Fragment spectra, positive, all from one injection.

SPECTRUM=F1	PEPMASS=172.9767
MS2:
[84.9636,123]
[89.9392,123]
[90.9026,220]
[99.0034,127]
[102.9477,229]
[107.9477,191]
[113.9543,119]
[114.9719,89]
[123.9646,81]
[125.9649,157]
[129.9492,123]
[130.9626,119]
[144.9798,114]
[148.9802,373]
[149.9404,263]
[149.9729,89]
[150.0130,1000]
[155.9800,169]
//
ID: Likely inorganic or metal-containing ion. Confidence 0.65. Retention time: 652 s.

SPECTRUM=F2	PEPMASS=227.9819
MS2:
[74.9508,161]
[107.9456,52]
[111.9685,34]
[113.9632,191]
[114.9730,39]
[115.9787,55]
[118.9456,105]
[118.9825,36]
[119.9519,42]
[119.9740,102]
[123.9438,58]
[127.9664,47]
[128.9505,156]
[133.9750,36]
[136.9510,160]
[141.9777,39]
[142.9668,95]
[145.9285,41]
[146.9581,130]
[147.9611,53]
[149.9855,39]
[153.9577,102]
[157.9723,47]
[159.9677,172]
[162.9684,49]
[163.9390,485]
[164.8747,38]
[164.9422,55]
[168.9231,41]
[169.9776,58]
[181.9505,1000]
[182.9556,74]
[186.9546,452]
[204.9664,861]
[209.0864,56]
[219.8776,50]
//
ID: Likely inorganic or metal-containing ion. Confidence 0.80. Retention time: 653 s.

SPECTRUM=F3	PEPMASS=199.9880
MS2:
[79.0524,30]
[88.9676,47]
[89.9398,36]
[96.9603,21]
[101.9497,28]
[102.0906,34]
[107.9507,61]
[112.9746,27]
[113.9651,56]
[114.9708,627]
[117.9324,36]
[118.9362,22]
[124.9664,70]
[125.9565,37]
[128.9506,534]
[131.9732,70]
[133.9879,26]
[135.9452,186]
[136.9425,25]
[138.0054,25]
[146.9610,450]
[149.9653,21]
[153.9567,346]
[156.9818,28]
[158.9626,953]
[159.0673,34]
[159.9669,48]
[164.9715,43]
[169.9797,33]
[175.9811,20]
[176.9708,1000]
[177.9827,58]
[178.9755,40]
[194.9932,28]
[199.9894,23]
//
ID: Likely inorganic or metal-containing ion. Confidence 0.80. Retention time: 654 s.

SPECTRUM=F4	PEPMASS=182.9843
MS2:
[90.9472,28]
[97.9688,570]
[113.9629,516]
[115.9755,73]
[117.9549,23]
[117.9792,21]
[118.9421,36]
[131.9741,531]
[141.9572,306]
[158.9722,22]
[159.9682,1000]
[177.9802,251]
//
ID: Likely inorganic or metal-containing ion. Confidence 0.80. Retention time: 656 s.

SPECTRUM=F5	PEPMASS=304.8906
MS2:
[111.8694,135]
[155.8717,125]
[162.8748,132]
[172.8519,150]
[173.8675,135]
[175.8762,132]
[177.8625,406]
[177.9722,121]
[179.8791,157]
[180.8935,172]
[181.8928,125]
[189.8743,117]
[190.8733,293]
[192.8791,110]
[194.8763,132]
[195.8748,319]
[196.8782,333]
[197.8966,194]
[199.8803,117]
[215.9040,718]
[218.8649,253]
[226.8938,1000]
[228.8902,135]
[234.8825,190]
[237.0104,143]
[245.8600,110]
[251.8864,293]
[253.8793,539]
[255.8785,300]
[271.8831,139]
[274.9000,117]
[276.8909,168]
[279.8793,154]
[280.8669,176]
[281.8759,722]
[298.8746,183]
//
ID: Likely inorganic or metal-containing ion. Confidence 0.65. Retention time: 658 s.

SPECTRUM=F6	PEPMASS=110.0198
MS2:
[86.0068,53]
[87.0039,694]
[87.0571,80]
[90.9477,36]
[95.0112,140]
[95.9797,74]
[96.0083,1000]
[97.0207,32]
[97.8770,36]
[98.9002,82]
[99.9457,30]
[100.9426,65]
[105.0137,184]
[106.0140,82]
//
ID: Likely magnesium adduct ion: MgC2H4N3O+. This scan alone may not settle the call. Confidence 0.90. Retention time: 658 s.

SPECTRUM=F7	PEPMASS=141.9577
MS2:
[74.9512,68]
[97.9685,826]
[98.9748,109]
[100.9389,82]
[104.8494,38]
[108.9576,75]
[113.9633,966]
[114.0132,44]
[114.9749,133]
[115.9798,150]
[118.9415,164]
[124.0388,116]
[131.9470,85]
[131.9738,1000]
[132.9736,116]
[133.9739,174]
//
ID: Likely inorganic or metal-containing ion. Confidence 0.80. Retention time: 671 s.

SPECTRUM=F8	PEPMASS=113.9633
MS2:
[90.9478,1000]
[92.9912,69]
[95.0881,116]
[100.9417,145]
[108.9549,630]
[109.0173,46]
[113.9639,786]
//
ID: Likely inorganic or metal-containing ion. Confidence 0.80. Retention time: 675 s.

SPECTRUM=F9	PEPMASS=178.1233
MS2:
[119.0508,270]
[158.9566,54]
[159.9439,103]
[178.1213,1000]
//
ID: Composition C11H16NO+; not identified further. This scan alone may not settle the call. Retention time: 688 s.

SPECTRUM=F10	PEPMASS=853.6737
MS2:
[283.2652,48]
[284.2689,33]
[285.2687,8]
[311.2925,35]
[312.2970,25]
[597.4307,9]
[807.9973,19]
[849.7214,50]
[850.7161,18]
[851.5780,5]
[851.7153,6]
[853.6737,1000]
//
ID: Tentative composition C48H94NaO10+. This ion alone may not settle the call. Retention time: 705 s.

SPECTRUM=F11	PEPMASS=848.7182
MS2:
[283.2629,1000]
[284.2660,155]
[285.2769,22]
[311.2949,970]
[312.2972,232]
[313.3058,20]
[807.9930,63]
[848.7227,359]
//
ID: [M+NH4]+ of C48H94O10; a weak lead is CCCCCCCCCCCCCCCCCC(=O)OCCOCCOCCOCCOCCOCCOCCOC(=O)CCCCCCCCCCCCCCC or something close to it. Likely class: Glycerolipids. Confidence 0.53. Retention time: 715 s.
Peaks: 848.7227 precursor; 311.2949 C20H39O2+; 283.2629 C18H35O2+
Possible structures for C48H94O10 [M+NH4]+ (probability): 0.44 CCCCCCCCCCCCCCCCCC(=O)OCCOCCOCCOCCOCCOCCOCCOC(=O)CCCCCCCCCCCCCCC; 0.56 other

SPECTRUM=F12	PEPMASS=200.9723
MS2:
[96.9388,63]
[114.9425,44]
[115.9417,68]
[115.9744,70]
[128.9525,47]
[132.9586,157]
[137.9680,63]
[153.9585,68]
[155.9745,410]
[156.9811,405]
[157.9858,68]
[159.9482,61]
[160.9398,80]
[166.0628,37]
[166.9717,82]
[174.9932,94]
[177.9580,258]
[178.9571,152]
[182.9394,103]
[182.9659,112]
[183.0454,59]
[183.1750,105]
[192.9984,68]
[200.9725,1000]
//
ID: Likely inorganic or metal-containing ion. Confidence 0.80. Retention time: 734 s.

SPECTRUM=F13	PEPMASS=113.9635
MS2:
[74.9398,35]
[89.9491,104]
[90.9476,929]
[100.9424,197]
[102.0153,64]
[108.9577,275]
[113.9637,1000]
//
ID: Likely inorganic or metal-containing ion. Confidence 0.80. Retention time: 755 s.

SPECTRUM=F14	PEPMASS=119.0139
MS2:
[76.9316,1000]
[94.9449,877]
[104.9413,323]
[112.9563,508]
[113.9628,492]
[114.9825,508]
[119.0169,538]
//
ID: Likely inorganic or metal-containing ion. This scan alone may not settle the call. Confidence 0.78. Retention time: 756 s.

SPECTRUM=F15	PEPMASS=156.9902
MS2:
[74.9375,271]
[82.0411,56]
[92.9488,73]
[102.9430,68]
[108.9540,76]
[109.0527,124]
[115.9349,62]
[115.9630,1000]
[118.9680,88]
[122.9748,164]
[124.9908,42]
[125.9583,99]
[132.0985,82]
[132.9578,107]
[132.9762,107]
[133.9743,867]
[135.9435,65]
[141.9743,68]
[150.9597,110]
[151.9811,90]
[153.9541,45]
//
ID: Likely inorganic or metal-containing ion. Confidence 0.65. Retention time: 757 s.

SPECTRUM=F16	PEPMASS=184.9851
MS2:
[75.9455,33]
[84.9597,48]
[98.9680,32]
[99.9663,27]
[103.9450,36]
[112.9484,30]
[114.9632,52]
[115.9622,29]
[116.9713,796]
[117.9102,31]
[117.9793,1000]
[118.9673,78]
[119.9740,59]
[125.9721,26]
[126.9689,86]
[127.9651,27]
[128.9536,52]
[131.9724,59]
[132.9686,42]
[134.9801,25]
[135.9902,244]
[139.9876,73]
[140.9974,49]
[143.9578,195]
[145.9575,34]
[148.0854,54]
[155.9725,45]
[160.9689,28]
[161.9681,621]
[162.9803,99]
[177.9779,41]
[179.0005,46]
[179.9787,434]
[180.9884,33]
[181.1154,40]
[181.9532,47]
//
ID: Likely inorganic or metal-containing ion. Confidence 0.80. Retention time: 761 s.

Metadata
Sample origin: Homo sapiens
Acquired on: maXis
Study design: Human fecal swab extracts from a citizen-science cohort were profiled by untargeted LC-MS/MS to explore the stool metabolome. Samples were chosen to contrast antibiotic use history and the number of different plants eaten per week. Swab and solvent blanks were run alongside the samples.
Material: feces (swab extract)
Extract: 90% ethanol
Study: AMG 500 09202016
Repository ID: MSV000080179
